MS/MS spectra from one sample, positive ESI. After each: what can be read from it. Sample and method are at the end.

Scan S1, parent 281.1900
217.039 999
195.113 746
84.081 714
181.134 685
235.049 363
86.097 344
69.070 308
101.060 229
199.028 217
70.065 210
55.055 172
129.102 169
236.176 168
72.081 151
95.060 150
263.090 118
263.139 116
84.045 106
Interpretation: Small ions: 86.097 C5H12N+, 72.081 C4H10N+, 70.065 C4H8N+, 69.070 C5H9+, 55.055 C4H7+. Commonly read as 86.097 (leucine or isoleucine immonium), 70.065 (proline immonium), though other structures fit. Formula: undetermined. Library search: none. Observed at 1.8 min.

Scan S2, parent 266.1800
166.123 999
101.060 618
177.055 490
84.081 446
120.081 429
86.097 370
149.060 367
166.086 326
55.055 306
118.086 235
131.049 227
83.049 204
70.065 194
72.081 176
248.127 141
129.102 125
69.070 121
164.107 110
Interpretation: Small ions: 118.086 C5H12NO2+, 86.097 C5H12N+, 72.081 C4H10N+, 55.055 C4H7+. Commonly read as 86.097 (leucine or isoleucine immonium), though other structures fit. Formula: undetermined. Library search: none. Observed at 1.4 min.

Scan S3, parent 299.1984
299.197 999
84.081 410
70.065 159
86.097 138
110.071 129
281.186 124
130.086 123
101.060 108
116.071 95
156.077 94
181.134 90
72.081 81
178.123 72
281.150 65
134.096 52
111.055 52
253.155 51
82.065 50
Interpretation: Candidate ion formulas, none certain: C15H27N2O4+ 0.55. Top candidate: [M+H]+ of C15H26N2O4. If C15H27N2O4+: peaks explained: 281.186 C15H25N2O3+, 130.086 C6H12NO2+, 101.060 C5H9O2+, 86.097 C5H12N+, 84.081 C5H10N+, 70.065 C4H8N+. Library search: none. Observed at 1.3 min.

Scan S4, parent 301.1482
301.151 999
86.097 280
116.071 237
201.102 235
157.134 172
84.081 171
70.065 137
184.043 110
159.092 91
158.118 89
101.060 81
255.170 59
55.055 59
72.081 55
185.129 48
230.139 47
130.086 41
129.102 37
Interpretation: Small ions: 159.092 C10H11N2+, 116.071 C5H10NO2+, 86.097 C5H12N+, 84.081 C5H10N+, 72.081 C4H10N+, 70.065 C4H8N+, 55.055 C4H7+. Commonly read as 159.092 (tryptophan immonium), 86.097 (leucine or isoleucine immonium), 84.081 (lysine or pipecolate immonium), though other structures fit. Formula: undetermined. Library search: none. Observed at 1.7 min.

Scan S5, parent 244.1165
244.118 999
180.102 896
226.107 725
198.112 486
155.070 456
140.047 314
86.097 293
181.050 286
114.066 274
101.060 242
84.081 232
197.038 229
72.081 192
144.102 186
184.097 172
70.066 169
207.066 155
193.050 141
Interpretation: Mass differences fit CH2O2 to 198.112. C11H18NO5+; most likely C11H17NO5 as [M+H]+. No structure assigned. Observed at 1.3 min.
Structure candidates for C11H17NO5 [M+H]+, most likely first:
  CC(C)C(NC(=O)CC=CCC(=O)O)C(=O)O (in silico) 10%
  2-(3-methylbut-2-enoylamino)hexanedioic acid, CC(C)=CC(=O)NC(CCCC(=O)O)C(=O)O 5%
  2-(cyclobutanecarbonylamino)hexanedioic acid, O=C(O)CCCC(NC(=O)C1CCC1)C(=O)O 3%
  none of these 82%

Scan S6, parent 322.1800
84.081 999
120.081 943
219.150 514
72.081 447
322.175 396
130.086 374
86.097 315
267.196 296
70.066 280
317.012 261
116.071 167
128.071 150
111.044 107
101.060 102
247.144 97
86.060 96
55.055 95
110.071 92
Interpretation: Small ions: 120.081 C8H10N+, 116.071 C5H10NO2+, 86.097 C5H12N+, 86.060 C4H8NO+, 84.081 C5H10N+, 72.081 C4H10N+, 70.066 C4H8N+, 55.055 C4H7+. Commonly read as 120.081 (phenylalanine immonium), 86.097 (leucine or isoleucine immonium), 84.081 (lysine or pipecolate immonium), though other structures fit. Candidate ion formulas, none certain: C13H28N3O4S+ 0.57. Top candidate: [M+H]+ of C13H27N3O4S. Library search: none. Observed at 1.3 min.

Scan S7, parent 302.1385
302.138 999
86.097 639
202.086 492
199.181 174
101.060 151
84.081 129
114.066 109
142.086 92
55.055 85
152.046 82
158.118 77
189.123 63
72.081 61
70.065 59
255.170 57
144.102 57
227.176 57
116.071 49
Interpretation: Small ions: 116.071 C5H10NO2+, 86.097 C5H12N+, 84.081 C5H10N+, 72.081 C4H10N+, 70.065 C4H8N+, 55.055 C4H7+. Commonly read as 86.097 (leucine or isoleucine immonium), 84.081 (lysine or pipecolate immonium), though other structures fit. Formula: undetermined. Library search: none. Observed at 1.3 min.

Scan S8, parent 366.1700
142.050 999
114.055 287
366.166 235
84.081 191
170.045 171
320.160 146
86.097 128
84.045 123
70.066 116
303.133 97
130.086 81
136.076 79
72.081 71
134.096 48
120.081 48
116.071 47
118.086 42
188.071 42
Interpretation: Candidate ion formulas, none certain: C22H24NO4+ 0.68. Top candidate: [M+H]+ of C22H23NO4. If C22H24NO4+: fragments: 170.045 C7H8NO4+, 142.050 C6H8NO3+, 114.055 C5H8NO2+, 84.081 C5H10N+. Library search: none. Observed at 1.4 min.

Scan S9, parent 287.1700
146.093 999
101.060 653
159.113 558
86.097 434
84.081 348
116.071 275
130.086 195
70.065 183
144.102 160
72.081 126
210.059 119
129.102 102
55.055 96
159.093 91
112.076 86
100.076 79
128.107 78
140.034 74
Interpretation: Small ions: 140.034 C6H6NO3+, 116.071 C5H10NO2+, 86.097 C5H12N+, 84.081 C5H10N+, 72.081 C4H10N+, 70.065 C4H8N+, 55.055 C4H7+. Commonly read as 86.097 (leucine or isoleucine immonium), 84.081 (lysine or pipecolate immonium), 70.065 (proline immonium), though other structures fit. Formula: undetermined. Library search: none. Observed at 1.4 min.

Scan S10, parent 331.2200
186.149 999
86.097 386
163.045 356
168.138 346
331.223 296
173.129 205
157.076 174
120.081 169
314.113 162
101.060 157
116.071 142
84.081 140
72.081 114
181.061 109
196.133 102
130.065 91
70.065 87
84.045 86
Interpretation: C16H31N2O5+; most likely C16H30N2O5 as [M+H]+. No structure assigned. Likely class: Carboxylic acids and derivatives. Observed at 1.7 min.

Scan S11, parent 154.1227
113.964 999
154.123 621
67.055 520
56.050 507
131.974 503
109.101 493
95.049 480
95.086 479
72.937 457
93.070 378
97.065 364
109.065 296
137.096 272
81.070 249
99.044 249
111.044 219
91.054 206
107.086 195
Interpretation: Mass differences fit NH3 to 137.096, CH3NO to 109.101, C2H7N to 109.065, C3H9N to 95.049. C9H16NO+; most likely C9H15NO as [M+H]+. No structure assigned. A better scan would help confirm this. Observed at 1.3 min.

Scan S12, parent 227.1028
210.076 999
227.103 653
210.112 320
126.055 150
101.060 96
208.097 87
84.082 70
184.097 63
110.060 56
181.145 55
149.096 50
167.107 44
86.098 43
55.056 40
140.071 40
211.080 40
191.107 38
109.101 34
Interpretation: Mass differences fit NH3 to 210.076. Fragment formulas: 210.076 C10H12NO4+, 126.055 C6H8NO2+, 101.060 C5H9O2+. C10H15N2O4+; most likely C10H14N2O4 as [M+H]+. No structure assigned. Observed at 1.5 min.
Structure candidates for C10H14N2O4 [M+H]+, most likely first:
  Porphobilinogen, NCc1[nH]cc(CCC(=O)O)c1CC(=O)O 7%
  5-amino-2-(furan-2-ylmethylamino)-5-oxopentanoic acid, NC(=O)CCC(NCc1ccco1)C(=O)O 4%
  none of these 89%

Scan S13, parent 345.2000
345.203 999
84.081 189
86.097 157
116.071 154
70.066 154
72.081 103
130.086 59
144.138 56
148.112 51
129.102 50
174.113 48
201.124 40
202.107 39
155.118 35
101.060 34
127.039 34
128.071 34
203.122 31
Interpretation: Small ions: 148.112 C10H14N+, 116.071 C5H10NO2+, 86.097 C5H12N+, 84.081 C5H10N+, 72.081 C4H10N+, 70.066 C4H8N+. Commonly read as 86.097 (leucine or isoleucine immonium), 84.081 (lysine or pipecolate immonium), 70.066 (proline immonium), though other structures fit. Candidate ion formulas, none certain: C16H29N2O6+ 0.08. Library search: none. Observed at 1.5 min.

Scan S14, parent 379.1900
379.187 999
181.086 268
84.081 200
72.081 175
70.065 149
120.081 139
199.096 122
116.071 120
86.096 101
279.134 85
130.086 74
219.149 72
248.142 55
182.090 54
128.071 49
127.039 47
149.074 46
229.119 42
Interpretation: Small ions: 120.081 C8H10N+, 116.071 C5H10NO2+, 86.096 C5H12N+, 84.081 C5H10N+, 72.081 C4H10N+, 70.065 C4H8N+. Commonly read as 120.081 (phenylalanine immonium), 86.096 (leucine or isoleucine immonium), 84.081 (lysine or pipecolate immonium), though other structures fit. Candidate ion formulas, none certain: C16H31N2O6S+ 0.43. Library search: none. Observed at 1.4 min.

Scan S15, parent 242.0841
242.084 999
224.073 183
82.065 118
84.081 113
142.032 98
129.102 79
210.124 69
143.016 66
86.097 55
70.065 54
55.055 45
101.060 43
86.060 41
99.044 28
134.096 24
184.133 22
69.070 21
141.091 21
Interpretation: Mass differences fit H2O to 224.073. Small ions: 134.096 C9H12N+, 86.097 C5H12N+, 86.060 C4H8NO+, 84.081 C5H10N+, 82.065 C5H8N+, 70.065 C4H8N+, 69.070 C5H9+, 55.055 C4H7+. Commonly read as 86.097 (leucine or isoleucine immonium), 84.081 (lysine or pipecolate immonium), 70.065 (proline immonium), though other structures fit. Candidate ion formulas, none certain: C11H16NO3S+ 0.84. Top candidate: [M+H]+ of C11H15NO3S. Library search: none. Observed at 1.5 min.

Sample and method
Mass spectrometer: Q Exactive
Sample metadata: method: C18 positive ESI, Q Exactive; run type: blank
Data set: Amerindians UrbanizationGradient
Repository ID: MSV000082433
